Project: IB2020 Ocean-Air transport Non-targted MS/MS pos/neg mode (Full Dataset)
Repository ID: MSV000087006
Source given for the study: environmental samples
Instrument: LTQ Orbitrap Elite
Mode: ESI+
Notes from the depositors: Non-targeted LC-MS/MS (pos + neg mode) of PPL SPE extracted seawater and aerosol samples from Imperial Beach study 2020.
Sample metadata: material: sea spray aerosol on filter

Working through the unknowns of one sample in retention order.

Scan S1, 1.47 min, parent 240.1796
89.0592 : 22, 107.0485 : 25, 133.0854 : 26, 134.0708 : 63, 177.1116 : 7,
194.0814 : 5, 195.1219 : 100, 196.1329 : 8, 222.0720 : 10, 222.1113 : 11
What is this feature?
C10H26NO5+; most likely C10H22O5 as [M+NH4]+. No structure assigned. Class: Organooxygen compounds. This scan alone may not settle the call. (p = 0.88).
Candidates for C10H22O5 [M+NH4]+, with the chance of each: 3,6,9,12-Tetraoxatetradecan-1-ol, CCOCCOCCOCCOCCO (0.39); none of these (0.61)
Peak formulas, by exact mass: 89.0592: C4H9O2+; 107.0485: C7H7O+; 177.1116: C8H17O4+ (C2H9NO lost); 195.1219: C8H19O5+ (C2H7N lost)

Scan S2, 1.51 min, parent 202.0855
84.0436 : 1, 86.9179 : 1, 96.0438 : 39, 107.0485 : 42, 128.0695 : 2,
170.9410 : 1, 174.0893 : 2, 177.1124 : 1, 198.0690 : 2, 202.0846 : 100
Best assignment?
Best ion formula, uncertain: C12H12NO2+. (p = 0.83).
Candidates for C12H11NO2 [M+H]+, with the chance of each: 1-[(4-hydroxyphenyl)methyl]pyrrole-2-carbaldehyde, O=Cc1cccn1Cc1ccc(O)cc1 (0.10); 4-(pyridin-3-yloxymethyl)phenol, Oc1ccc(COc2cccnc2)cc1 (0.10); 1-[(4-hydroxyphenyl)methyl]pyridin-4-one, O=c1ccn(Cc2ccc(O)cc2)cc1 (0.03); none of these (0.77)
Peak formulas, by exact mass: 96.0438: C5H6NO+; 107.0485: C7H7O+ (C5H5NO lost); 202.0846: C12H12NO2+ (precursor)

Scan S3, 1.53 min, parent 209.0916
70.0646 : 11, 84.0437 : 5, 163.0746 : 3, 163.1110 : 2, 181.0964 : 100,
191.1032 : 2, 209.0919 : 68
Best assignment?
Best ion formula, uncertain: C10H13N2O3+. (p = 0.84).
Candidates, with the chance of each: Cyclo(Pro-Glu), O=C(O)CCC1NC(=O)C2CCCN2C1=O as [M+H-H2O]+ (0.49); 1,7-diazatricyclo[7.3.0.03,7]dodecane-2,6,8-trione, O=C1C2CCC(=O)N2C(=O)C2CCCN12 as [M+H]+ (0.14); none of these (0.37)
Peak formulas, by exact mass: 70.0646: C4H8N+; 84.0437: C4H6NO+; 181.0964: C9H13N2O2+ (CO lost); 209.0919: C10H13N2O3+ (precursor)

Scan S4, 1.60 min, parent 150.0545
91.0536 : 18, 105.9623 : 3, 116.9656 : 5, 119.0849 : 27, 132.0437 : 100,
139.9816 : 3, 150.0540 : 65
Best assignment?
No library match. Candidate ion formulas, none certain: C8H8NO2+, score 0.95. Assuming C8H8NO2+: main product ions: 132.0437 C8H6NO+, 91.0536 C7H7+. Losses from the precursor: H2O to 132.0437.

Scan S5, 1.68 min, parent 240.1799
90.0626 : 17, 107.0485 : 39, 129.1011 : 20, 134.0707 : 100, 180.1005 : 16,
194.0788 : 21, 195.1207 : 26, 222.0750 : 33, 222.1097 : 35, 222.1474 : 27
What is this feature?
Ion formula C10H26NO5+; adduct and structure open. This scan alone may not settle the call.

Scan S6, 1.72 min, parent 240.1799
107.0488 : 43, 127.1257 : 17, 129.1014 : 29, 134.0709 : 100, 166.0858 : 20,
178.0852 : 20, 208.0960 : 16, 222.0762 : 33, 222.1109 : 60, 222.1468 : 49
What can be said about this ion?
Ion formula C10H26NO5+; adduct and structure open. This scan alone may not settle the call.

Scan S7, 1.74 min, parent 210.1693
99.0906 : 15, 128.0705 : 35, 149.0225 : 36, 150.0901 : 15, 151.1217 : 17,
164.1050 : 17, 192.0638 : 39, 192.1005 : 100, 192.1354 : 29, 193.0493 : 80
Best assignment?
Best ion formula, uncertain: C9H24NO4+. This ion alone may not settle the call.

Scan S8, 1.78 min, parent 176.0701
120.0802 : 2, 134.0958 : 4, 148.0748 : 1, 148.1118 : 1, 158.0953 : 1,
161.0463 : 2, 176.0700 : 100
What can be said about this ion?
Ion formula C10H10NO2+; adduct and structure open.

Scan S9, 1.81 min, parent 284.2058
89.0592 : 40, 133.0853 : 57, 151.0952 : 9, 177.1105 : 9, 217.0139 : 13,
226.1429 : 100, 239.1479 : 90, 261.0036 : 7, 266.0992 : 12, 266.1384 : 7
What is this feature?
Best ion formula, uncertain: C12H30NO6+. (p = 0.52).
Candidates for C12H26O6 [M+NH4]+, with the chance of each: 3,6,9,12,15-Pentaoxaheptadecan-1-ol, CCOCCOCCOCCOCCOCCO (0.15); none of these (0.85)
Peak formulas, by exact mass: 89.0592: C4H9O2+; 133.0853: C6H13O3+; 151.0952: C6H15O4+; 239.1479: C10H23O6+ (C2H7N lost)

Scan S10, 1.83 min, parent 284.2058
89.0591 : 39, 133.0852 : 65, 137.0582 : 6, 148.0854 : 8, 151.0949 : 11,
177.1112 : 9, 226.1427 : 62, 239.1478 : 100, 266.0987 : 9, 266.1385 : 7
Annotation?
Best ion formula, uncertain: C12H30NO6+. (p = 0.52).
Candidates for C12H26O6 [M+NH4]+, with the chance of each: 3,6,9,12,15-Pentaoxaheptadecan-1-ol, CCOCCOCCOCCOCCOCCO (0.15); none of these (0.85)
Peak formulas, by exact mass: 89.0591: C4H9O2+; 133.0852: C6H13O3+; 137.0582: C8H9O2+; 151.0949: C6H15O4+; 239.1478: C10H23O6+ (C2H7N lost)

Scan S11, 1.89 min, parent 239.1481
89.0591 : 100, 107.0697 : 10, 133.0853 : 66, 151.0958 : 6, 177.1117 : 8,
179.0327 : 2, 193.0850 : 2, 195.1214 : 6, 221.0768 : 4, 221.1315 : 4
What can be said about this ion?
Tentatively pentaethylene glycol, OCCOCCOCCOCCOCCO (C10H22O6, [M+H]+). (p = 0.61).
Candidates for C10H22O6 [M+H]+, with the chance of each: pentaethylene glycol, OCCOCCOCCOCCOCCO (0.61); none of these (0.39)
Peak formulas, by exact mass: 89.0591: C4H9O2+; 107.0697: C4H11O3+; 133.0853: C6H13O3+; 151.0958: C6H15O4+ (C4H8O2 lost); 177.1117: C8H17O4+ (C2H6O2 lost); 195.1214: C8H19O5+ (C2H4O lost)

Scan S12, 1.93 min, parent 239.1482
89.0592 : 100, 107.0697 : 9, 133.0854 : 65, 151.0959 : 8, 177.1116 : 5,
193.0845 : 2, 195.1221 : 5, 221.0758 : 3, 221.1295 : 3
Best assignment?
Tentatively pentaethylene glycol, OCCOCCOCCOCCOCCO (C10H22O6, [M+H]+). (p = 0.61).
Candidates for C10H22O6 [M+H]+, with the chance of each: pentaethylene glycol, OCCOCCOCCOCCOCCO (0.61); none of these (0.39)
Peak formulas, by exact mass: 89.0592: C4H9O2+; 107.0697: C4H11O3+; 133.0854: C6H13O3+; 151.0959: C6H15O4+ (C4H8O2 lost); 177.1116: C8H17O4+ (C2H6O2 lost); 195.1221: C8H19O5+ (C2H4O lost)

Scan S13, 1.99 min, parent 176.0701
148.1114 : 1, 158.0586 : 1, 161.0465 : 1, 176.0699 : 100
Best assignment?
C10H10NO2+; most likely C10H9NO2 as [M+H]+. No structure assigned. (p = 0.88).
Peak formulas, by exact mass: 158.0586: C10H8NO+ (H2O lost); 161.0465: C9H7NO2+•; 176.0699: C10H10NO2+ (precursor)

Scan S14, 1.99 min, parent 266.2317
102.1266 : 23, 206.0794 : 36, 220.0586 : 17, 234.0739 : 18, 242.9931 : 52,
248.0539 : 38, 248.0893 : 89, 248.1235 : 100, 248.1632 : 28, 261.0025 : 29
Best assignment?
Best ion formula, uncertain: C13H32NO4+. The call may need more than this one scan.

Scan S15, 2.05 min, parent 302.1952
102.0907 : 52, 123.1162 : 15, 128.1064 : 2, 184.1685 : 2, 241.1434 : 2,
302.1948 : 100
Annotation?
Tentatively CC1(C)CC(OC(=O)CCC(=O)O)CC(C)(C)N1CCO (C15H27NO5, [M+H]+). (p = 0.64).
Candidates for C15H27NO5 [M+H]+, with the chance of each: CC1(C)CC(OC(=O)CCC(=O)O)CC(C)(C)N1CCO (0.64); CC1(C)CC(O)CC(C)(C)N1CCOC(=O)CCC(=O)O (0.05); CCON1C(C)(C)CC(OC(=O)CCC(=O)O)CC1(C)C (0.04); CC(O)N1C(C)(C)CC(OC(=O)CCC(=O)O)CC1(C)C (0.03); none of these (0.24)
Peak formulas, by exact mass: 102.0907: C5H12NO+; 123.1162: C9H15+; 128.1064: C7H14NO+; 184.1685: C11H22NO+; 302.1948: C15H28NO5+ (precursor)
